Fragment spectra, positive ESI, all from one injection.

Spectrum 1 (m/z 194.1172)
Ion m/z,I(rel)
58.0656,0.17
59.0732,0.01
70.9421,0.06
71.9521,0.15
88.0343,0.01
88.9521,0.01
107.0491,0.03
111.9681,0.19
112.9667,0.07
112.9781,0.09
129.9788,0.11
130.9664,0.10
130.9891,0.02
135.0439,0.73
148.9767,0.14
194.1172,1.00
Tentatively (4-carboxyphenyl)methyl-trimethylazanium, C[N+](C)(C)Cc1ccc(C(=O)O)cc1 (C11H16NO2, [M]+). Elutes at 7.2 min.
Candidates for C11H16NO2 [M]+, with the chance of each: 0.53 (4-carboxyphenyl)methyl-trimethylazanium, C[N+](C)(C)Cc1ccc(C(=O)O)cc1; 0.47 other
Peaks: 58.0656 C3H8N+; 107.0491 C7H7O+; 135.0439 C8H7O2+; 194.1172 precursor

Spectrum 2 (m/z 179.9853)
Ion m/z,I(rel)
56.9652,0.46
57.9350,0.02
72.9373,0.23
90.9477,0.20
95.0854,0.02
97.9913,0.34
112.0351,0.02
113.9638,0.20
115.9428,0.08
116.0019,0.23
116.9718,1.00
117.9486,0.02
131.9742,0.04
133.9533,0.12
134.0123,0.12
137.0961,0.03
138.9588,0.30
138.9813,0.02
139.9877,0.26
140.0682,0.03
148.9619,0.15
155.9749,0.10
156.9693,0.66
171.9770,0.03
Likely inorganic or metal-containing ion. Elutes at 7.3 min.

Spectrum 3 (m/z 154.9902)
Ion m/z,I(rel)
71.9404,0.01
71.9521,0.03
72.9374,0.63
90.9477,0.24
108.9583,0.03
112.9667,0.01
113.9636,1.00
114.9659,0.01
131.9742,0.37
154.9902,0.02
Likely inorganic or metal-containing ion. Elutes at 7.3 min.

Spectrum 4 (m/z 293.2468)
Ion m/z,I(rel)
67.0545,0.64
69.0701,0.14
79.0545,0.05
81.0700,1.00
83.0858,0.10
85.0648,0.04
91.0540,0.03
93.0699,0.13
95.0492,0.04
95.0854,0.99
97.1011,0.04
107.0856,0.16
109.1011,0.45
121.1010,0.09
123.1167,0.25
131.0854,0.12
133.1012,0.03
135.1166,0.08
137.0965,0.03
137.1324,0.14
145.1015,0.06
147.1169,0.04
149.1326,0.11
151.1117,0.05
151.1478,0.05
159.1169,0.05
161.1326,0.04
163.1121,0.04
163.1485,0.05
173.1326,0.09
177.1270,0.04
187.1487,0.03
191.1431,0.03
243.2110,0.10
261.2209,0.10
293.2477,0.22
Tentatively the lipid FA 18:3 methyl ester (C19H32O2, [M+H]+). Elutes at 7.3 min.
Peaks: 67.0545 C5H7+; 69.0701 C5H9+; 79.0545 C6H7+; 81.0700 C6H9+; 83.0858 C6H11+; 85.0648 C5H9O+; 93.0699 C7H9+; 95.0854 C7H11+; 107.0856 C8H11+; 109.1011 C8H13+; 121.1010 C9H13+; 123.1167 C9H15+; 131.0854 C10H11+; 135.1166 C10H15+; 137.1324 C10H17+; 145.1015 C11H13+; 147.1169 C11H15+; 149.1326 C11H17+; 151.1117 C10H15O+; 151.1478 C11H19+; 159.1169 C12H15+; 163.1121 C11H15O+; 163.1485 C12H19+; 177.1270 C12H17O+; 243.2110 C18H27+; 261.2209 C18H29O+; 293.2477 precursor

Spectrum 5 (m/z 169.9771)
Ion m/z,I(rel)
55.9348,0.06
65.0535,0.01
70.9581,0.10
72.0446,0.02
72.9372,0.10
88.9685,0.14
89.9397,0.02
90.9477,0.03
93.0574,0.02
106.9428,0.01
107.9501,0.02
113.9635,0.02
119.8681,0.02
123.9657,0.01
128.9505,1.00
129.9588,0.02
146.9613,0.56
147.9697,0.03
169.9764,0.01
Likely inorganic or metal-containing ion. Elutes at 7.4 min.

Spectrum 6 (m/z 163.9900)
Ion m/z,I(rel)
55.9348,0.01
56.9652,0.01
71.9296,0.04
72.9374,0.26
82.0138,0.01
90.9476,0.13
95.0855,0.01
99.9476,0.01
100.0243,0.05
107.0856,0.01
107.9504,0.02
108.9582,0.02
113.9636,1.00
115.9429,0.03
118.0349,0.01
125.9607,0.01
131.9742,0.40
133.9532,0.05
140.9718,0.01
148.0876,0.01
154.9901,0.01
Likely inorganic or metal-containing ion. Elutes at 7.4 min.

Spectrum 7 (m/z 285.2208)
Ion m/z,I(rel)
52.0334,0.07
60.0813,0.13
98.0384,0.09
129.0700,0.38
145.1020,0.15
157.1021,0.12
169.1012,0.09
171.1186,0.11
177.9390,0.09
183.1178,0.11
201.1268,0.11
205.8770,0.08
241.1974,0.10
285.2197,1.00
Ion formula probably C20H29O+. Elutes at 7.4 min.
Candidates for C20H28O [M+H]+, with the chance of each: 0.13 Cc1ccc2c(c1)CCC1C2C(O)CC2(C)C(C)CCC12; 0.06 C=C(C)C1(C)CC(=O)C(CCCCCC)c2ccccc21; 0.03 CC1(C)CCC(C)(C)c2cc3c(cc21)CCCC3CC=O; 0.78 other
Peaks: 129.0700 C10H9+; 145.1020 C11H13+; 157.1021 C12H13+; 169.1012 C13H13+; 201.1268 C14H17O+; 285.2197 precursor

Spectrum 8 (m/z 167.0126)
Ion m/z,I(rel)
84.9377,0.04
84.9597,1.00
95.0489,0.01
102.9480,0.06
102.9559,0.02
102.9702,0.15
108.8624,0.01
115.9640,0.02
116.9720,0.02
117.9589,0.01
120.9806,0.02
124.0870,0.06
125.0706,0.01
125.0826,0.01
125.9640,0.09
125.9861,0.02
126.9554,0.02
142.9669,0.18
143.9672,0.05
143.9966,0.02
Likely inorganic or metal-containing ion. Elutes at 7.4 min.

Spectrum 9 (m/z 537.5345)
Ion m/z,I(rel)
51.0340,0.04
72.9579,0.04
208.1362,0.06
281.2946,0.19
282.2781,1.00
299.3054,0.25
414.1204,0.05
[M+H]+ of C34H68N2O2; probably N-[2-(hexadecanoylamino)ethyl]hexadecanamide, CCCCCCCCCCCCCCCC(=O)NCCNC(=O)CCCCCCCCCCCCCCC or a near isomer. Class: Fatty Acyls. Elutes at 7.5 min.
Candidates for C34H68N2O2 [M+H]+, with the chance of each: 0.72 N-[2-(hexadecanoylamino)ethyl]hexadecanamide, CCCCCCCCCCCCCCCC(=O)NCCNC(=O)CCCCCCCCCCCCCCC; 0.04 2-hexyl-N-[2-(2-hexyldecanoylamino)ethyl]decanamide, CCCCCCCCC(CCCCCC)C(=O)NCCNC(=O)C(CCCCCC)CCCCCCCC; 0.24 other
Peaks: 281.2946 C18H37N2+; 282.2781 C18H36NO+; 299.3054 C18H39N2O+

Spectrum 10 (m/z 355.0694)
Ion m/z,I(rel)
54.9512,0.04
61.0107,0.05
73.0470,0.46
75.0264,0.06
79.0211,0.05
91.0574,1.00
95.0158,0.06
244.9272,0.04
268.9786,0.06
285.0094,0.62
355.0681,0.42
Likely siloxane background ion. Elutes at 7.6 min.

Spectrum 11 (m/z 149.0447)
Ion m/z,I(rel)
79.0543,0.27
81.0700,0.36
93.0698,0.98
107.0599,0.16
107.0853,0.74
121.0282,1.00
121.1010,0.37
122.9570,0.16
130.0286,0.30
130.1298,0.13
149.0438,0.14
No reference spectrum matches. No confident formula. By mass alone: 79.0543 C6H7+. Elutes at 7.6 min.

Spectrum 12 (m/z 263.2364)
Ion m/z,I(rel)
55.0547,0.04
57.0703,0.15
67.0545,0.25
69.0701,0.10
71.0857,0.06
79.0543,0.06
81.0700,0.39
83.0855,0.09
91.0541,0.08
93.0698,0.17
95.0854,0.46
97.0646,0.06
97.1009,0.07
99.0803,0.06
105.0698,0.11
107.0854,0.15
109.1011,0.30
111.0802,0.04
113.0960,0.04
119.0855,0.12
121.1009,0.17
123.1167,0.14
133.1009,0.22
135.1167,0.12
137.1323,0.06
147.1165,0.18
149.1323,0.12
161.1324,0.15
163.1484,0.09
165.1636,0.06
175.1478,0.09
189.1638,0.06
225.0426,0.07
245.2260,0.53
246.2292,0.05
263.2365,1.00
Composition C18H31O+; not identified further. Class: Fatty Acyls. Elutes at 7.6 min.
Peaks: 55.0547 C4H7+; 57.0703 C4H9+; 67.0545 C5H7+; 69.0701 C5H9+; 71.0857 C5H11+; 79.0543 C6H7+; 81.0700 C6H9+; 83.0855 C6H11+; 91.0541 C7H7+; 93.0698 C7H9+; 95.0854 C7H11+; 97.0646 C6H9O+; 97.1009 C7H13+; 99.0803 C6H11O+; 105.0698 C8H9+; 107.0854 C8H11+; 109.1011 C8H13+; 111.0802 C7H11O+; 113.0960 C7H13O+; 119.0855 C9H11+; 121.1009 C9H13+; 123.1167 C9H15+; 133.1009 C10H13+; 135.1167 C10H15+; 137.1323 C10H17+; 147.1165 C11H15+; 149.1323 C11H17+; 161.1324 C12H17+; 163.1484 C12H19+; 165.1636 C12H21+; 175.1478 C13H19+; 189.1638 C14H21+; 245.2260 C18H29+; 263.2365 precursor

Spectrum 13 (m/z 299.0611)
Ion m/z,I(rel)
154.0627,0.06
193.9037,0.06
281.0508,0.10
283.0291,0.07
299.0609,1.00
Ion formula probably C12H16N2O3PS+. This scan alone may not settle the call. Elutes at 7.6 min.
Peaks: 283.0291 C11H12N2O3PS+; 299.0609 precursor

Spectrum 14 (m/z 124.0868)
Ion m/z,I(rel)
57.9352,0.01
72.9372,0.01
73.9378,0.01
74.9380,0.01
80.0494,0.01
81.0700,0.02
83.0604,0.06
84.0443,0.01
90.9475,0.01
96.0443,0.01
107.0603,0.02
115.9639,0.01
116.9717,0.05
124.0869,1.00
Composition C6H10N3+; not identified further. Elutes at 7.6 min.

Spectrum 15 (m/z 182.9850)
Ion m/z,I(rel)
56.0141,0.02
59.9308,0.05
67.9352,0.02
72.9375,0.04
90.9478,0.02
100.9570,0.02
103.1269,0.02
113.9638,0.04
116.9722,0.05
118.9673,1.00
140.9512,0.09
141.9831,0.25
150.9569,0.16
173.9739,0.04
Likely inorganic or metal-containing ion. Elutes at 7.7 min.

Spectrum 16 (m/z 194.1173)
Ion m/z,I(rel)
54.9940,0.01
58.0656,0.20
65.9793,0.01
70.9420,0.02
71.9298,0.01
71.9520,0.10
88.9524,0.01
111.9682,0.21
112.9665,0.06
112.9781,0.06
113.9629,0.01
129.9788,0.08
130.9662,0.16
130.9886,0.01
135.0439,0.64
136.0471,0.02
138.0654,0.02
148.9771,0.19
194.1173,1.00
Tentatively (4-carboxyphenyl)methyl-trimethylazanium, C[N+](C)(C)Cc1ccc(C(=O)O)cc1 (C11H16NO2, [M]+). Elutes at 7.7 min.
Candidates for C11H16NO2 [M]+, with the chance of each: 0.53 (4-carboxyphenyl)methyl-trimethylazanium, C[N+](C)(C)Cc1ccc(C(=O)O)cc1; 0.47 other
Peaks: 58.0656 C3H8N+; 135.0439 C8H7O2+; 194.1173 precursor

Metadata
Sample origin: Mus musculus
MS platform: Q Exactive
Study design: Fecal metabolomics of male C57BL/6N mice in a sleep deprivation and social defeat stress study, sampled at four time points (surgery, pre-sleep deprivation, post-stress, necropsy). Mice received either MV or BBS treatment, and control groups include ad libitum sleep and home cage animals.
Latitude and longitude as deposited: 42.06 N, 87.67 W
Material: stool
Time: necropsy
Sleep: sleep deprivation
Method: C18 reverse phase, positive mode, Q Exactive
Strain: C57BL/6N
Extract: methanol-water (1:1)
Treatment: BBS (control)
Title: ONR Primary - Stool
Tags: sleep, GNPS, ONR, Stool, Metabolomics
MassIVE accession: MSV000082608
